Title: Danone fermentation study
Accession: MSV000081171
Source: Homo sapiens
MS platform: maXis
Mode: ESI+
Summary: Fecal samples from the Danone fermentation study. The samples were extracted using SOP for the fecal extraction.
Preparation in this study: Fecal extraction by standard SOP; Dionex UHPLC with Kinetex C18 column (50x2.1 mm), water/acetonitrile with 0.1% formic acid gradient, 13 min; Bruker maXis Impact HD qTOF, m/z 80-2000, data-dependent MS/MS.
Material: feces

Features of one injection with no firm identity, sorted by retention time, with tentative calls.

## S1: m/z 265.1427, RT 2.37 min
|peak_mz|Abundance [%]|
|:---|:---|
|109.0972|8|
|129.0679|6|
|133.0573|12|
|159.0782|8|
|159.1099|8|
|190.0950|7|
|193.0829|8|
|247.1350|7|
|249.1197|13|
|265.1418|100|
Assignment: Composition C15H21O4+; not identified further. A better scan would help confirm this.

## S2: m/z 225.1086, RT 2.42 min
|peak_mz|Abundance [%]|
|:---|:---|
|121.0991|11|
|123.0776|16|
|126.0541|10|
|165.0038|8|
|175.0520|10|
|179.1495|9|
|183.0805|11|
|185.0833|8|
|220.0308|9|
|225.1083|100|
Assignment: Ion formula probably C10H18NaO4+. A better scan would help confirm this.

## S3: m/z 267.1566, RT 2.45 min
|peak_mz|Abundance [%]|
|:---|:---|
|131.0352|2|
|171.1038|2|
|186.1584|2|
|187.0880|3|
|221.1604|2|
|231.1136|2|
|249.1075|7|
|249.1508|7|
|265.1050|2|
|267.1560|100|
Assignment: Composition C13H24NaO4+; not identified further. A better scan would help confirm this.

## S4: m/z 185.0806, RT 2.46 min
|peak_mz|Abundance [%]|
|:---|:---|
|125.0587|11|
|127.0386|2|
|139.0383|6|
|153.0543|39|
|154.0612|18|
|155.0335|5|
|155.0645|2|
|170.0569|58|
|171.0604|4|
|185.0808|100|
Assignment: Tentatively 3,4,5-Trimethoxyphenol, COc1cc(O)cc(OC)c1OC (C9H12O4, [M+H]+). Likely class: Phenols.
Structure candidates for C9H12O4 [M+H]+, most likely first: 3,4,5-Trimethoxyphenol, COc1cc(O)cc(OC)c1OC 0.51 | 2,3,5-trimethoxyphenol, COc1cc(O)c(OC)c(OC)c1 0.06 | 2,4,5-trimethoxyphenol, COc1cc(OC)c(OC)cc1O 0.06 | 2,4,6-Trimethoxyphenol, COc1cc(OC)c(O)c(OC)c1 0.05 | not listed 0.32
Peak formulas, by exact mass: 185.0808: C9H13O4+ precursor | 170.0569: C8H10O4+• | 155.0335: C7H7O4+ | 153.0543: C8H9O3+ | 139.0383: C7H7O3+ | 127.0386: C6H7O3+ | 125.0587: C7H9O2+

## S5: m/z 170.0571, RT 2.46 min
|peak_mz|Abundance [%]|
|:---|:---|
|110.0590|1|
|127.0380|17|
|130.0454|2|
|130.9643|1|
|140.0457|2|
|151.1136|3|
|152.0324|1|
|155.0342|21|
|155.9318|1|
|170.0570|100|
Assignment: Fragments with one fitting formula: 155.0342 C7H7O4+. Formula: undetermined. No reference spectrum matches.

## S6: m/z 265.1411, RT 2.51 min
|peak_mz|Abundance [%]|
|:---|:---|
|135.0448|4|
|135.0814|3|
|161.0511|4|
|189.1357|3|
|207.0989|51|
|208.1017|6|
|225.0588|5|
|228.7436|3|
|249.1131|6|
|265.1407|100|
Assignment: Ion formula probably C13H22NaO4+.
Peak formulas, by exact mass: 265.1407: C13H22NaO4+ precursor | 207.0989: C10H16NaO3+ | 135.0448: C8H7O2+

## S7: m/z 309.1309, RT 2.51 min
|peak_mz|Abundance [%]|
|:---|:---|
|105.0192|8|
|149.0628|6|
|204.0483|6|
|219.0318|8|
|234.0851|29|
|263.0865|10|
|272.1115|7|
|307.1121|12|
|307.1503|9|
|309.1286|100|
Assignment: Ion formula probably C14H22NaO6+. A better scan would help confirm this.

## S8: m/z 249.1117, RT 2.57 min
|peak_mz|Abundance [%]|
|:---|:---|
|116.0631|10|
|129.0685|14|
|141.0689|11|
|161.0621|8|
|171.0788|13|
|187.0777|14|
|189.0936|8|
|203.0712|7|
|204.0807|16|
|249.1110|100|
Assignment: Ion formula probably C14H17O4+.

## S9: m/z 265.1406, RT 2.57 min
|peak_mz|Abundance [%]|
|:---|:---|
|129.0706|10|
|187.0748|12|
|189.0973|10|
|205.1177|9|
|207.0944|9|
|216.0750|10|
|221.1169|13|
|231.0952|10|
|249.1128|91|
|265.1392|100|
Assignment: Ion formula probably C13H22NaO4+. A better scan would help confirm this.

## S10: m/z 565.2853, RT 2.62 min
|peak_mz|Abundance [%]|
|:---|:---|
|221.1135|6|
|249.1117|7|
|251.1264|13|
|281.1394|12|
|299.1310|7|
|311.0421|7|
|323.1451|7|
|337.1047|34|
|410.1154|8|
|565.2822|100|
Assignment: Ion formula probably C24H46NaO13+. Another ion of the same compound would help confirm this.

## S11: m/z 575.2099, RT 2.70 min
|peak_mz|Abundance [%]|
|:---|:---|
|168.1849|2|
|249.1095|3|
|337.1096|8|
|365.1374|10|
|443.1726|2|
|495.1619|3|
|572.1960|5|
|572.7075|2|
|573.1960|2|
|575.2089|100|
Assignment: Composition C27H36NaO12+; not identified further.

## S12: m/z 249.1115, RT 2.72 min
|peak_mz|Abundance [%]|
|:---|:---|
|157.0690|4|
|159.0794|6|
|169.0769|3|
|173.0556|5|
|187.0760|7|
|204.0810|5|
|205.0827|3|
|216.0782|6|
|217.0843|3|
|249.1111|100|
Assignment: Composition C14H17O4+; not identified further.

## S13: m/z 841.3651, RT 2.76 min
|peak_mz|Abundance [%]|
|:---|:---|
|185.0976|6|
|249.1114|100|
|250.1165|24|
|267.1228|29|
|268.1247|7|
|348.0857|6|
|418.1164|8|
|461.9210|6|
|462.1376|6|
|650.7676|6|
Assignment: Composition C44H57O16+; not identified further. A better scan would help confirm this.
Structure candidates for C22H28O8 [2M+H]+, most likely first: Lyoniresinol, COc1cc(C2c3c(cc(OC)c(O)c3OC)CC(CO)C2CO)cc(OC)c1O 0.30 | COc1cc(C2c3c(cc(OC)c(OC)c3O)CC(CO)C2CO)cc(OC)c1O 0.09 | not listed 0.61
Peak formulas, by exact mass: 267.1228: C14H19O5+ | 249.1114: C14H17O4+

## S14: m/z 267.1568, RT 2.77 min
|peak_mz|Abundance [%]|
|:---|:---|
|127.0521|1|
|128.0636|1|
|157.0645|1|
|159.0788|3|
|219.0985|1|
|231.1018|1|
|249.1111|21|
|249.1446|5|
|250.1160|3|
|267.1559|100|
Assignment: Composition C13H24NaO4+; not identified further. A better scan would help confirm this.

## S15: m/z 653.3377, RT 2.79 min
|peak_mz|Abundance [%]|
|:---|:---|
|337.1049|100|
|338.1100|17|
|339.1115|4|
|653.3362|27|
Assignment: Ion formula probably C28H54NaO15+. Another ion of the same compound would help confirm this.

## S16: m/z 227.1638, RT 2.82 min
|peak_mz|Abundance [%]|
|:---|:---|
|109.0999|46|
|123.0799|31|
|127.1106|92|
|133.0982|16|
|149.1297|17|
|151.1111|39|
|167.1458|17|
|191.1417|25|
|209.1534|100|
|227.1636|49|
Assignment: C13H23O3+; most likely C13H22O3 as [M+H]+. No structure assigned.
Structure candidates for C13H22O3 [M+H]+, most likely first: 6,6-dimethyl-2,5,10-undecanetrione, CC(=O)CCCC(C)(C)C(=O)CCC(C)=O 0.19 | not listed 0.81
Peak formulas, by exact mass: 227.1636: C13H23O3+ precursor | 209.1534: C13H21O2+ | 191.1417: C13H19O+ | 151.1111: C10H15O+ | 127.1106: C8H15O+ | 123.0799: C8H11O+

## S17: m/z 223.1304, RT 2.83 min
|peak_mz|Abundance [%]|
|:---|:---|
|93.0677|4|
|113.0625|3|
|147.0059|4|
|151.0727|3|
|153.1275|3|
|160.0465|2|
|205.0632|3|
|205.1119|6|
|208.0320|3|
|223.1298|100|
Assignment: Ion formula probably C11H20NaO3+. A better scan would help confirm this.

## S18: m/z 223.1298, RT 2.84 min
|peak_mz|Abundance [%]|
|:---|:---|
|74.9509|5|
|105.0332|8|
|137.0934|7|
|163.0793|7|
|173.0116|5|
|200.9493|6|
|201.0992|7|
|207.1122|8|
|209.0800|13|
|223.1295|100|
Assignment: Ion formula probably C11H20NaO3+. A better scan would help confirm this.

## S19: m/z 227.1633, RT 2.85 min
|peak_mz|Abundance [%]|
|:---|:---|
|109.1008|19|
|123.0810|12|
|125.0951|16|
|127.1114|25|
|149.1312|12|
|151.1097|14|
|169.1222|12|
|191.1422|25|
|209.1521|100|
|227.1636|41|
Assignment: C13H23O3+; most likely C13H22O3 as [M+H]+. No structure assigned.

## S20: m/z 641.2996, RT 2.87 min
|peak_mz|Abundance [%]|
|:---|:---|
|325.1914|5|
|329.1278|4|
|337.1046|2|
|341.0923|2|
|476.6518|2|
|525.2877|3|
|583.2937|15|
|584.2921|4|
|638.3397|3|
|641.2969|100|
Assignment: Formula: undetermined. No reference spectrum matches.

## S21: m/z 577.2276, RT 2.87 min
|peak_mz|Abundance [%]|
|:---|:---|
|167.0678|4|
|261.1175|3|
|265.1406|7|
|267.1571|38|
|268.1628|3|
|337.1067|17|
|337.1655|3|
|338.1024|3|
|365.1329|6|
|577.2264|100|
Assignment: Ion formula probably C27H38NaO12+. A better scan would help confirm this.
Peak formulas, by exact mass: 577.2264: C27H38NaO12+ precursor | 337.1655: C18H25O6+ | 267.1571: C13H24NaO4+ | 265.1406: C13H22NaO4+ | 167.0678: C7H12NaO3+

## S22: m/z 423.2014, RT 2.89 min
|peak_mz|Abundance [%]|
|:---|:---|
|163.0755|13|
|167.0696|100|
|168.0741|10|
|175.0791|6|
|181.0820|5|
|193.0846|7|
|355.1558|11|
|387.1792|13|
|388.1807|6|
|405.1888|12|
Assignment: C22H31O8+; most likely C22H30O8 as [M+H]+. No structure assigned. A better scan would help confirm this.
Structure candidates for C22H30O8 [M+H]+, most likely first: 5,5'-Dimethoxysecoisolariciresinol, COc1cc(CC(CO)C(CO)Cc2cc(OC)c(O)c(OC)c2)cc(OC)c1O 0.30 | COc1cc(O)c(C(O)C(C)C(CO)Cc2cc(O)c(OC)c(OC)c2)cc1OC (in silico) 0.03 | not listed 0.67
Peak formulas, by exact mass: 405.1888: C22H29O7+ | 387.1792: C22H27O6+ | 193.0846: C11H13O3+ | 167.0696: C9H11O3+ | 163.0755: C10H11O2+

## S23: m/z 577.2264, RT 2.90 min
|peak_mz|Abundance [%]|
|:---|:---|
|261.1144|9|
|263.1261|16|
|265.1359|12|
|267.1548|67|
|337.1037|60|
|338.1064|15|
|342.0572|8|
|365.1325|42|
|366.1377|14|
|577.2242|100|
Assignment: Ion formula probably C27H38NaO12+. A better scan would help confirm this.
Peak formulas, by exact mass: 577.2242: C27H38NaO12+ precursor | 337.1037: C18H18NaO5+ | 267.1548: C13H24NaO4+

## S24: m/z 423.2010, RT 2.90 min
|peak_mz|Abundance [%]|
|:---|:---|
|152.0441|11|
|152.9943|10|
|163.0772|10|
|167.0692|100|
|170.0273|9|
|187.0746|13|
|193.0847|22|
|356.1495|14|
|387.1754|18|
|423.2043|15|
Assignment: C22H31O8+; most likely C22H30O8 as [M+H]+. No structure assigned.
Structure candidates for C22H30O8 [M+H]+, most likely first: 5,5'-Dimethoxysecoisolariciresinol, COc1cc(CC(CO)C(CO)Cc2cc(OC)c(O)c(OC)c2)cc(OC)c1O 0.38 | not listed 0.62
Peak formulas, by exact mass: 423.2043: C22H31O8+ precursor | 193.0847: C11H13O3+ | 187.0746: C12H11O2+ | 167.0692: C9H11O3+

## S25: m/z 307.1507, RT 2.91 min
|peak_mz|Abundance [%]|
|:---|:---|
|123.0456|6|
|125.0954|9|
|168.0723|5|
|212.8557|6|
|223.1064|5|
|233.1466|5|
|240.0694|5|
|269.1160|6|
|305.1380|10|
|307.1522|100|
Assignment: Ion formula probably C15H24NaO5+. A better scan would help confirm this.

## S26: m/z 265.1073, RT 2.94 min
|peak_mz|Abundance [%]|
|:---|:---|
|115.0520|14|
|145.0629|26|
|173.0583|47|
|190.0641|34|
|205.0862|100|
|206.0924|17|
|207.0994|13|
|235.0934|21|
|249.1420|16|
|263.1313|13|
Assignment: Ion formula probably C14H17O5+.

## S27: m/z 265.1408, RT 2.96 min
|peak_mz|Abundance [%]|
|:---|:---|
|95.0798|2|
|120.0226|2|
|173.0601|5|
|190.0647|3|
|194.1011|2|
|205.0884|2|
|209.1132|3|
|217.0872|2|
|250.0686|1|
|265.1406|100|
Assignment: Ion formula probably C13H22NaO4+. A better scan would help confirm this.

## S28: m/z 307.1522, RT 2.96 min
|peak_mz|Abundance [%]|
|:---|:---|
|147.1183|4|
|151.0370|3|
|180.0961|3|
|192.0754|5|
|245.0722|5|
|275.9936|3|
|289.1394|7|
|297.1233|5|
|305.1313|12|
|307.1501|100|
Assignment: Ion formula probably C15H24NaO5+. A better scan would help confirm this.

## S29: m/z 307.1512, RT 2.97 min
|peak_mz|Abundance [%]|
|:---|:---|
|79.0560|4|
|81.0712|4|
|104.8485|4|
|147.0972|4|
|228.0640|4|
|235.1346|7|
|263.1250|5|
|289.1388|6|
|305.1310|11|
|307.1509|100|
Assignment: Ion formula probably C15H24NaO5+.

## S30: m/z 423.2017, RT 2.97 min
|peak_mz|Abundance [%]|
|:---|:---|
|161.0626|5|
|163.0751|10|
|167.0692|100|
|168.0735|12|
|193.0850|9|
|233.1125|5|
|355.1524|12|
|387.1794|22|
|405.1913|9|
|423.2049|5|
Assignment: Tentatively 5,5'-Dimethoxysecoisolariciresinol, COc1cc(CC(CO)C(CO)Cc2cc(OC)c(O)c(OC)c2)cc(OC)c1O (C22H30O8, [M+H]+).
Structure candidates for C22H30O8 [M+H]+, most likely first: 5,5'-Dimethoxysecoisolariciresinol, COc1cc(CC(CO)C(CO)Cc2cc(OC)c(O)c(OC)c2)cc(OC)c1O 0.56 | not listed 0.44
Peak formulas, by exact mass: 423.2049: C22H31O8+ precursor | 405.1913: C22H29O7+ | 387.1794: C22H27O6+ | 355.1524: C21H23O5+ | 193.0850: C11H13O3+ | 167.0692: C9H11O3+ | 163.0751: C10H11O2+
